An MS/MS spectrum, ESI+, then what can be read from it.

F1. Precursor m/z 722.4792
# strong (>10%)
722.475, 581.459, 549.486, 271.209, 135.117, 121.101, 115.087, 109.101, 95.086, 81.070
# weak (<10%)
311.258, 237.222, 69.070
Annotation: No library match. No formula scored well. Precursor loses C2H8NO4P to 581.459. Fragments with one fitting formula: 115.087 C5H11N2O+, 109.101 C8H13+, 95.086 C7H11+, 81.070 C6H9+, 69.070 C5H9+. RT 1206 s.

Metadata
Sample origin: Vibrio
MS platform: impact II
Sample: extract: Wet; medium: agar; strain: Ps1-H3
Study: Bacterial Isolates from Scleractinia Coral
